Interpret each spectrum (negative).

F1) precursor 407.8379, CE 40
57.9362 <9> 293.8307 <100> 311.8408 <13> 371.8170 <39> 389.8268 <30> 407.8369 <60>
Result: Reads as inorganic or metal-containing ion. Retention 17.3 min.

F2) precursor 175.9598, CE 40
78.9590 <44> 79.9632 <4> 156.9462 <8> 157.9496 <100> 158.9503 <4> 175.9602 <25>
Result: Reads as inorganic or metal-containing ion. Retention 17.4 min.

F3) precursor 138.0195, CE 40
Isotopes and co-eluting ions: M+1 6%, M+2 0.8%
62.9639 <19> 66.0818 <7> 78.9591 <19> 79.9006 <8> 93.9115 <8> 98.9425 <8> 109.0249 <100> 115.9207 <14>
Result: Likely formula C6H5NO3 ([M-H]-, ion C6H4NO3-). Much of the strong signal is not assigned to this ion. Retention 17.4 min.

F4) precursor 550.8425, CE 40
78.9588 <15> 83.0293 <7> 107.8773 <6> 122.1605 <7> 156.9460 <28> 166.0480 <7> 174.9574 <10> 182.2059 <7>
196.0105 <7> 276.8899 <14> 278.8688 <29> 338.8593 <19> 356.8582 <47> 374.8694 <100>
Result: Reads as inorganic or metal-containing ion. The spectrum may be mixed. Retention 17.4 min.

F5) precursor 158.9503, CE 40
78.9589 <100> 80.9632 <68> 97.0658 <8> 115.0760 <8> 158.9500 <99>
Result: Reads as inorganic or metal-containing ion. The spectrum may be mixed. Retention 17.4 min.

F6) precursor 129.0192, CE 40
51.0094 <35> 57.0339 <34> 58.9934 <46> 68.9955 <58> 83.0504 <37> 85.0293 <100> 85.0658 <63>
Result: Composition C5H5O4-; not identified further. The spectrum may be mixed. Retention 17.4 min.

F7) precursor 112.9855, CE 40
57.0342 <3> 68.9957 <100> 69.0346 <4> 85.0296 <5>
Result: Tentatively Trifluoroacetic acid, O=C(O)C(F)(F)F or a related isomer (C2HF3O2, [M-H]-). Class: Carboxylic acids and derivatives. Retention 17.4 min.
Candidates for C2HF3O2 [M-H]-, with the chance of each: Trifluoroacetic acid, O=C(O)C(F)(F)F: 49%; none of these: 51%
Assigned peaks: 68.9957 CF3- (CO2 lost)

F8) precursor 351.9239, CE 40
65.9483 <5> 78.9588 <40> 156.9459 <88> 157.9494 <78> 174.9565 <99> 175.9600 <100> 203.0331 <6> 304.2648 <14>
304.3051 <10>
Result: Reads as inorganic or metal-containing ion. Retention 17.4 min.

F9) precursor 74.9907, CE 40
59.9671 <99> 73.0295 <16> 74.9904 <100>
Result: Likely formula C2H4OS ([M-H]-, ion C2H3OS-). The spectrum may be mixed. Retention 17.4 min.
Candidates for C2H4OS [M-H]-, with the chance of each: Thioacetic acid, CC(=O)S: 55%; none of these: 45%

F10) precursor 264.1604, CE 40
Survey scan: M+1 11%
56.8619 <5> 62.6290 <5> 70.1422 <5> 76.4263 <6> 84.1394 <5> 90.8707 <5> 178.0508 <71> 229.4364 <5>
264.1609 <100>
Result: Likely formula C15H23NO3 ([M-H]-, ion C15H22NO3-). A better scan would help confirm this. Retention 17.4 min.
Assigned peaks: 178.0508 C9H8NO3- (C6H14 lost); 264.1609 precursor

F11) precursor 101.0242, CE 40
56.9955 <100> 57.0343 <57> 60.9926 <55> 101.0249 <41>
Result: Composition C4H5O3-; not identified further. The spectrum may be mixed. Retention 17.4 min.
Assigned peaks: 57.0343 C3H5O- (CO2 lost); 60.9926 CHO3- (C3H4 lost); 101.0249 precursor

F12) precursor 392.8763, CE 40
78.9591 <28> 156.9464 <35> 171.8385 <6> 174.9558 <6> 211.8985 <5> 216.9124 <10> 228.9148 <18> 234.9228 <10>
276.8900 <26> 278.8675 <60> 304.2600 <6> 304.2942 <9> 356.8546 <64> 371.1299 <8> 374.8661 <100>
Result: Reads as inorganic or metal-containing ion. Retention 17.4 min.

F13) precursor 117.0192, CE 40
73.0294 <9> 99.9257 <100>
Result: Composition C4H5O4-; not identified further. The spectrum may be mixed. Retention 17.4 min.

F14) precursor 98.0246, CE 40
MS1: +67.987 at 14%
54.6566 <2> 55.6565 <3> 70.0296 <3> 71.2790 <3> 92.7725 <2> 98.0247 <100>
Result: Composition C4H4NO2-; not identified further. A better scan would help confirm this. Retention 17.4 min.

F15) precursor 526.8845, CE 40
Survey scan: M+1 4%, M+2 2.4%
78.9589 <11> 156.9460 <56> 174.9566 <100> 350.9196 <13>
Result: Reads as inorganic or metal-containing ion. Retention 17.4 min.

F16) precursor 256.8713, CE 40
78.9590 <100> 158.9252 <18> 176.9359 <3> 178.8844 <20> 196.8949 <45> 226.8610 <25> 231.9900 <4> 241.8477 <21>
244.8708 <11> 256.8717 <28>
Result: Reads as inorganic or metal-containing ion. Retention 17.4 min.

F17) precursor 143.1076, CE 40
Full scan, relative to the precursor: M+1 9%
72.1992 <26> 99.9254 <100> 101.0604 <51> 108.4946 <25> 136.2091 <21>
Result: Composition C8H15O2-; not identified further. Much of the strong signal is not assigned to this ion. Retention 17.4 min.

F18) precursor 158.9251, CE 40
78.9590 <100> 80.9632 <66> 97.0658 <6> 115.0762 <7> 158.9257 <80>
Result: Reads as inorganic or metal-containing ion. The spectrum may be mixed. Retention 17.4 min.

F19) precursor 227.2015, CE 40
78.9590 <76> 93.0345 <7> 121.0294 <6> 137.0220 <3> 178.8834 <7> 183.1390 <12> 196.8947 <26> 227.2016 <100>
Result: Ion formula probably C14H27O2-. The spectrum may be mixed. Retention 17.4 min.

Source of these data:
Mass spectrometer: Thermo Q Exactive HF-X Orbitrap
Study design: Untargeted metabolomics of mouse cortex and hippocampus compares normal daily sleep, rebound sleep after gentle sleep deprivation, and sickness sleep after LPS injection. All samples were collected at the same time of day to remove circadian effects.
Run details: method: data-dependent MS/MS, negative mode; run type: pooled QC; chromatography: HILIC; SeQuant ZIC- pHILIC (150 x 2.1mm,5um); material: Brain
Dataset: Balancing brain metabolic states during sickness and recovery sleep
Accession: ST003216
